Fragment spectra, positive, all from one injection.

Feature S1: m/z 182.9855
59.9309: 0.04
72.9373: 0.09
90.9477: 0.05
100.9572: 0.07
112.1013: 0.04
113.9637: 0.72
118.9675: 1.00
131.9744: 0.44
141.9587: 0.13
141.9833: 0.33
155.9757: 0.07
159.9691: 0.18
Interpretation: Reads as inorganic or metal-containing ion. Confidence 0.80. RT = 306 s

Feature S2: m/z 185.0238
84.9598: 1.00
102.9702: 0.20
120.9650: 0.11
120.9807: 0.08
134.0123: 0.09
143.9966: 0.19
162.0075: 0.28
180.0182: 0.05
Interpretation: Probably not a sample metabolite as such: calcium adduct ion, CaC5H9N2O3+. Confidence 0.93. RT = 299 s

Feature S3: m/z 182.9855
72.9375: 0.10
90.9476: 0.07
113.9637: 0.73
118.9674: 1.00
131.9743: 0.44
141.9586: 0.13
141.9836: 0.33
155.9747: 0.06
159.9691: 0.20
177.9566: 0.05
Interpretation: Reads as inorganic or metal-containing ion. Confidence 0.80. RT = 348 s

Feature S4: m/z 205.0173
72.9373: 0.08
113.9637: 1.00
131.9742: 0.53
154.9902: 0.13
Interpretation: Reads as inorganic or metal-containing ion. Confidence 0.80. RT = 384 s

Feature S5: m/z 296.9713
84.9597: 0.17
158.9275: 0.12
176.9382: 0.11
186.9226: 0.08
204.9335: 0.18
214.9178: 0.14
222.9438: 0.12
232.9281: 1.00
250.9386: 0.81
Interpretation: Reads as inorganic or metal-containing ion. Confidence 0.80. RT = 292 s

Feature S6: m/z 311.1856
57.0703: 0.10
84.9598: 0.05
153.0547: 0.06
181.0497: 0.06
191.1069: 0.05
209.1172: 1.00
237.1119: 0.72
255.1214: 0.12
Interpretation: C17H27O5+; most likely C17H26O5 as [M+H]+. No structure assigned. Confidence 0.83. RT = 265 s.
Assigned peaks: 255.1214 C13H19O5+ (C4H8 lost); 237.1119 C13H17O4+ (C4H10O lost); 209.1172 C12H17O3+ (C5H10O2 lost); 191.1069 C12H15O2+ (C5H12O3 lost); 181.0497 C9H9O4+ (C8H18O lost); 153.0547 C8H9O3+ (C9H18O2 lost); 57.0703 C4H9+

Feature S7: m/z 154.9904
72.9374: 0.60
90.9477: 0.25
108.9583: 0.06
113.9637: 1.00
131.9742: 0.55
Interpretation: Reads as inorganic or metal-containing ion. Confidence 0.80. RT = 293 s

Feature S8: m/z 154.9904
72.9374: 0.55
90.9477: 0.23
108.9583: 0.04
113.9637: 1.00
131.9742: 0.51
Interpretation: Reads as inorganic or metal-containing ion. Confidence 0.80. RT = 357 s

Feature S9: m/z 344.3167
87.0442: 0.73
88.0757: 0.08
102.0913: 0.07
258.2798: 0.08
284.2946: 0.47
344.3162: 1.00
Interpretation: C20H42NO3+; most likely C20H41NO3 as [M+H]+. No structure assigned. Confidence 0.90. RT = 310 s.
Chance of each structure for C20H41NO3 [M+H]+: CCCCCCCCCCCCCCN(CCO)CCOC(C)=O (in silico) 0.19; something else 0.81
Assigned peaks: 344.3162 precursor; 284.2946 C18H38NO+ (C2H4O2 lost); 258.2798 C16H36NO+ (C4H6O2 lost); 102.0913 C5H12NO+; 88.0757 C4H10NO+; 87.0442 C4H7O2+

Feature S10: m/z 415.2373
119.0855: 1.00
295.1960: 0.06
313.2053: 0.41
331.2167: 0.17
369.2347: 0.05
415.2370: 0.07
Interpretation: Formula candidates: C18H41O6P2+ (71% of fragment height); C19H35N4O4S+ (77% of fragment height). RT = 381 s

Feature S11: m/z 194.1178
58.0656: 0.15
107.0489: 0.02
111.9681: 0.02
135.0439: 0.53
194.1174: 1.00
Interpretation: Tentatively (4-carboxyphenyl)methyl-trimethylazanium, C[N+](C)(C)Cc1ccc(C(=O)O)cc1 (C11H16NO2, [M]+). Confidence 0.58. RT = 280 s.
Chance of each structure for C11H16NO2 [M]+: (4-carboxyphenyl)methyl-trimethylazanium, C[N+](C)(C)Cc1ccc(C(=O)O)cc1 0.58; (3-carboxyphenyl)methyl-trimethylazanium, C[N+](C)(C)Cc1cccc(C(=O)O)c1 0.06; something else 0.36
Assigned peaks: 194.1174 precursor; 135.0439 C8H7O2+ (C3H9N lost); 107.0489 C7H7O+ (C4H9NO lost); 58.0656 C3H8N+ (C8H8O2 lost)

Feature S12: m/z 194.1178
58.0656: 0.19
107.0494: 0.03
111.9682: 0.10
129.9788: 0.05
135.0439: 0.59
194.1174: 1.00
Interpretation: Tentatively (4-carboxyphenyl)methyl-trimethylazanium, C[N+](C)(C)Cc1ccc(C(=O)O)cc1 (C11H16NO2, [M]+). Confidence 0.58. RT = 351 s.
Chance of each structure for C11H16NO2 [M]+: (4-carboxyphenyl)methyl-trimethylazanium, C[N+](C)(C)Cc1ccc(C(=O)O)cc1 0.58; (3-carboxyphenyl)methyl-trimethylazanium, C[N+](C)(C)Cc1cccc(C(=O)O)c1 0.06; something else 0.36
Assigned peaks: 194.1174 precursor; 135.0439 C8H7O2+ (C3H9N lost); 107.0494 C7H7O+ (C4H9NO lost); 58.0656 C3H8N+ (C8H8O2 lost)

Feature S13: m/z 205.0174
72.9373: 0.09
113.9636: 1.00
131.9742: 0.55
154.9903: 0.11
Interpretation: Reads as inorganic or metal-containing ion. Confidence 0.80. RT = 363 s

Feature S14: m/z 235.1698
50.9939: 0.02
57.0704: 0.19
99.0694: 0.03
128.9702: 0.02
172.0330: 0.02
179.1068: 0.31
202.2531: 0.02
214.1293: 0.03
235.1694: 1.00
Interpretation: Tentatively 3,5-Ditert-butyl-4-hydroxybenzaldehyde, CC(C)(C)c1cc(C=O)cc(C(C)(C)C)c1O (C15H22O2, [M+H]+). Confidence 0.52. RT = 315 s.
Chance of each structure for C15H22O2 [M+H]+: 3,5-Ditert-butyl-4-hydroxybenzaldehyde, CC(C)(C)c1cc(C=O)cc(C(C)(C)C)c1O 0.52; 3,5-Di-tert-butylsalicylaldehyde, CC(C)(C)c1cc(C=O)c(O)c(C(C)(C)C)c1 0.04; something else 0.44
Assigned peaks: 235.1694 precursor; 179.1068 C11H15O2+ (C4H8 lost); 57.0704 C4H9+ (C11H14O2 lost)

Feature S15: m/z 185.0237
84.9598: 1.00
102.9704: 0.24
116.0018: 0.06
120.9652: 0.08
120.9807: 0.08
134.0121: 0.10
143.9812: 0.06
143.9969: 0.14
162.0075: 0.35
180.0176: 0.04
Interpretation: Probably not a sample metabolite as such: calcium adduct ion, CaC5H9N2O3+. Confidence 0.93. RT = 319 s

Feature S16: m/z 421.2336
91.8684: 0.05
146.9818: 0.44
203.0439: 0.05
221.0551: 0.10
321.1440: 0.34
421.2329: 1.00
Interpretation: Tentatively Tri(butoxyethyl)phosphate, CCCCOCCOP(=O)(OCCOCCCC)OCCOCCCC (C18H39O7P, [M+Na]+). Likely class: Organic phosphoric acids and derivatives. Confidence 0.60. RT = 326 s.
Chance of each structure for C18H39O7P [M+Na]+: Tri(butoxyethyl)phosphate, CCCCOCCOP(=O)(OCCOCCCC)OCCOCCCC 0.70; something else 0.30
Assigned peaks: 421.2329 precursor; 321.1440 C12H27NaO6P+ (C6H12O lost); 221.0551 C6H15NaO5P+; 203.0439 C6H13NaO4P+; 146.9818 C2H5NaO4P+

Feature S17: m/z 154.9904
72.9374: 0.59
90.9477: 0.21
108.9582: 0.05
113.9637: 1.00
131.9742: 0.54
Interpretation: Reads as inorganic or metal-containing ion. Confidence 0.80. RT = 263 s

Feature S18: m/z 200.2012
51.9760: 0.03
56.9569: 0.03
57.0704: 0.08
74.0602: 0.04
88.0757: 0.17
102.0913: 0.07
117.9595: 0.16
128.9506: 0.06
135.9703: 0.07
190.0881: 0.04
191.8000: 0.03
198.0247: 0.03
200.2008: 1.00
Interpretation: Likely Dodecanamide, CCCCCCCCCCCC(N)=O or a close isomer (C12H25NO, [M+H]+). RT = 304 s

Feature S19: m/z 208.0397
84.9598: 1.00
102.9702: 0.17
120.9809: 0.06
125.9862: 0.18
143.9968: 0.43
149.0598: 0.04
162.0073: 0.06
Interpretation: Reads as inorganic or metal-containing ion. Confidence 0.80. RT = 284 s

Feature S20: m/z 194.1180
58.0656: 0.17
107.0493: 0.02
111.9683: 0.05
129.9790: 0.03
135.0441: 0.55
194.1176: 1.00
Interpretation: Tentatively (4-carboxyphenyl)methyl-trimethylazanium, C[N+](C)(C)Cc1ccc(C(=O)O)cc1 (C11H16NO2, [M]+). Confidence 0.58. RT = 310 s.
Chance of each structure for C11H16NO2 [M]+: (4-carboxyphenyl)methyl-trimethylazanium, C[N+](C)(C)Cc1ccc(C(=O)O)cc1 0.58; (3-carboxyphenyl)methyl-trimethylazanium, C[N+](C)(C)Cc1cccc(C(=O)O)c1 0.06; something else 0.36
Assigned peaks: 194.1176 precursor; 135.0441 C8H7O2+ (C3H9N lost); 107.0493 C7H7O+ (C4H9NO lost); 58.0656 C3H8N+ (C8H8O2 lost)

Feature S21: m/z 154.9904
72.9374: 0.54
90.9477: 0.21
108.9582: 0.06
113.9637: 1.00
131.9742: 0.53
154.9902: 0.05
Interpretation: Reads as inorganic or metal-containing ion. Confidence 0.80. RT = 390 s

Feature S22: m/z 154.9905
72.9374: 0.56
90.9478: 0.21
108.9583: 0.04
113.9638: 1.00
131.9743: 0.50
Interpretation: Reads as inorganic or metal-containing ion. Confidence 0.80. RT = 336 s

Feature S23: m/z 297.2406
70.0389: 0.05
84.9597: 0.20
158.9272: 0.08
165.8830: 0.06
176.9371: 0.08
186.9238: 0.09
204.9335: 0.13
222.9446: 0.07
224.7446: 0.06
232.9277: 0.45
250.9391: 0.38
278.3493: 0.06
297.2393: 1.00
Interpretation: Reads as inorganic or metal-containing ion. Confidence 0.80. RT = 355 s

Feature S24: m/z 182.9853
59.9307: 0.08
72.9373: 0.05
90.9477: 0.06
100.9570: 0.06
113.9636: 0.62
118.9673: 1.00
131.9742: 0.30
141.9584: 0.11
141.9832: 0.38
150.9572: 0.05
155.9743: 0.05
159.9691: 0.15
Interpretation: Reads as inorganic or metal-containing ion. Confidence 0.80. RT = 368 s

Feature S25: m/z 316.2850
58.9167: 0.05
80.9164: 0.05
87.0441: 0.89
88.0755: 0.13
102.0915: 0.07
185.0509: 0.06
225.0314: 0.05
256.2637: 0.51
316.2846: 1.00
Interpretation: C18H38NO3+; most likely C18H37NO3 as [M+H]+. No structure assigned. Confidence 0.80. RT = 385 s.
Chance of each structure for C18H37NO3 [M+H]+: 2-[dodecyl(2-hydroxyethyl)amino]ethyl acetate, CCCCCCCCCCCCN(CCO)CCOC(C)=O 0.51; something else 0.49
Assigned peaks: 316.2846 precursor; 256.2637 C16H34NO+ (C2H4O2 lost); 102.0915 C5H12NO+; 88.0755 C4H10NO+; 87.0441 C4H7O2+

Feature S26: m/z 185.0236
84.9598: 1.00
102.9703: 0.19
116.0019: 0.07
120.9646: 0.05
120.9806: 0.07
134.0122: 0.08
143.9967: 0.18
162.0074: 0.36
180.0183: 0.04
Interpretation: Probably not a sample metabolite as such: calcium adduct ion, CaC5H9N2O3+. Confidence 0.93. RT = 268 s

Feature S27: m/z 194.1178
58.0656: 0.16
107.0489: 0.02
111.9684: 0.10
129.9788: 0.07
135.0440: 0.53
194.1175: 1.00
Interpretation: Tentatively (4-carboxyphenyl)methyl-trimethylazanium, C[N+](C)(C)Cc1ccc(C(=O)O)cc1 (C11H16NO2, [M]+). Confidence 0.58. RT = 372 s.
Chance of each structure for C11H16NO2 [M]+: (4-carboxyphenyl)methyl-trimethylazanium, C[N+](C)(C)Cc1ccc(C(=O)O)cc1 0.58; (3-carboxyphenyl)methyl-trimethylazanium, C[N+](C)(C)Cc1cccc(C(=O)O)c1 0.06; something else 0.36
Assigned peaks: 194.1175 precursor; 135.0440 C8H7O2+ (C3H9N lost); 107.0489 C7H7O+ (C4H9NO lost); 58.0656 C3H8N+ (C8H8O2 lost)

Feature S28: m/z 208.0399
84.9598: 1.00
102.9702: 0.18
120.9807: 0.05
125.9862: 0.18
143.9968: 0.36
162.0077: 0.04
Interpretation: Probably not a sample metabolite as such: calcium adduct ion, CaC7H10N3O2+. Confidence 0.80. RT = 307 s

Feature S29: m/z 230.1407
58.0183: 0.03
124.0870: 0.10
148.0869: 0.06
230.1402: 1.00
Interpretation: The ion is C12H16N5+. A better scan would help confirm this. Confidence 0.95. RT = 325 s.
Assigned peaks: 230.1402 precursor; 148.0869 C8H10N3+ (C4H6N2 lost); 124.0870 C6H10N3+ (C6H6N2 lost)

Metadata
Acquired on: Q Exactive
Extract: methanol-water (1:1)
Treatment: Amoxicillin
Drug class: beta-lactam
Method: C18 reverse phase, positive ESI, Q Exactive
Material: drug tablet or capsule
Study: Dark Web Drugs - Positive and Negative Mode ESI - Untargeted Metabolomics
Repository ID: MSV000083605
